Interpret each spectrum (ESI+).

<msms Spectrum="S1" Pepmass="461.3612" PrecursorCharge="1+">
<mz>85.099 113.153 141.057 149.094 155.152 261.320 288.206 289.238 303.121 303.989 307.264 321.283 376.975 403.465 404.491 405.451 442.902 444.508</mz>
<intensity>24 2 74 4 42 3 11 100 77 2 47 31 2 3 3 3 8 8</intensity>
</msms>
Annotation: Ion formula C29H49O4+; adduct and structure open. This scan alone may not settle the call. Some main peaks are unassigned, so the spectrum may be mixed. Elutes at 49.6 min.

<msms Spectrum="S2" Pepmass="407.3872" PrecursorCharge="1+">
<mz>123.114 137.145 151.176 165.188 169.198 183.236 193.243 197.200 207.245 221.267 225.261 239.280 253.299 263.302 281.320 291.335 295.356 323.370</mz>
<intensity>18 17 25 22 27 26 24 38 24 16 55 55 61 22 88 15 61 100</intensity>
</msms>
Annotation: Ion formula C27H51O2+; adduct and structure open. This scan alone may not settle the call. Some main peaks are unassigned, so the spectrum may be mixed. Elutes at 49.7 min.

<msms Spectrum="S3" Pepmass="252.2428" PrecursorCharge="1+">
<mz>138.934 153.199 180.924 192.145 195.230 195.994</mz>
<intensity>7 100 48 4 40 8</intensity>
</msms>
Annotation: Ion formula C15H30N3+; adduct and structure open. This scan alone may not settle the call. Some main peaks are unassigned, so the spectrum may be mixed. Elutes at 49.6 min.

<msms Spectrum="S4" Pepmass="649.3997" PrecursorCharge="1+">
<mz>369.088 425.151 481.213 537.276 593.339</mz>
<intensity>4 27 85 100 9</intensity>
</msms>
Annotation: Candidate ion formulas, none certain: C40H58O5P+ (score 0.21, explains 97%); C29H61O15+ (score 0.18, explains 97%). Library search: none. Elutes at 49.4 min.

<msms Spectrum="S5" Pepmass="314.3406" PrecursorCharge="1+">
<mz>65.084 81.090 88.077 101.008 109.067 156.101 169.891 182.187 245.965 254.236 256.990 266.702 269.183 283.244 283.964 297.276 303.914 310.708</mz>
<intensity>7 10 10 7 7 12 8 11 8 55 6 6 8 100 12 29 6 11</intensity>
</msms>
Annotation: Ion formula probably C20H44NO+. This scan alone may not settle the call. Some main peaks are unassigned, so the spectrum may be mixed. Elutes at 49.5 min.

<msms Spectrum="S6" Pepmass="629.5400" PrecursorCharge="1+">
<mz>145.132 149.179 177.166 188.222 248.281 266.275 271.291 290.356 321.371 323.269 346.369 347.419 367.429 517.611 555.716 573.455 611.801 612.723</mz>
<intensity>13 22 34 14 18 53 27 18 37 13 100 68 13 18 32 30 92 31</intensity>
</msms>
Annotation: Ion formula probably C41H71O4+. What was isolated is the M+2 isotope of that ion. Elutes at 49.5 min.

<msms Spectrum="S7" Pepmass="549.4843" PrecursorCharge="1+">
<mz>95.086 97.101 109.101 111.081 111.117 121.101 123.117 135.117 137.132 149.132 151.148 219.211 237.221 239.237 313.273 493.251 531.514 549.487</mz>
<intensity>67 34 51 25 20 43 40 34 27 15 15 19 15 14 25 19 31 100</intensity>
<label>"C7H11+" "C7H13+" "C8H13+" "C7H11O+" "C8H15+" "C9H13+" "C9H15+" "C10H15+" "C10H17+" "C11H17+" "C11H19+" "C16H27+" "C16H29O+" "C16H31O+" "C19H37O3+" "" "" "C35H65O4+ precursor"</label>
</msms>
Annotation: Ion C35H65O4+, likely [M+H-H2O]+ of C35H66O5; structure open. Class: Glycerolipids. Elutes at 49.5 min.

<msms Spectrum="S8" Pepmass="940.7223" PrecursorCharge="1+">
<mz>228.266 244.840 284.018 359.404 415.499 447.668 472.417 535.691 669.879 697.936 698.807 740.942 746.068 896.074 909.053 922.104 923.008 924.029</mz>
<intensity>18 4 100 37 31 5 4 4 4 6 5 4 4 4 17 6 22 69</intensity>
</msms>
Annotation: Ion formula C50H102NO14+; adduct and structure open. This scan alone may not settle the call. Some main peaks are unassigned, so the spectrum may be mixed. Elutes at 49.5 min.

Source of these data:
Species: Homo sapiens
MS platform: LTQ Orbitrap Velos
Study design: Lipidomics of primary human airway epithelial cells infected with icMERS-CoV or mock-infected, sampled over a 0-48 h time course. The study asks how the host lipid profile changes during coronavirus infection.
Material: primary human airway epithelial cells
Time: 0 h
Method: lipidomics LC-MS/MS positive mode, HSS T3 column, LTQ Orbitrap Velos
Treatment: mock infection
Study: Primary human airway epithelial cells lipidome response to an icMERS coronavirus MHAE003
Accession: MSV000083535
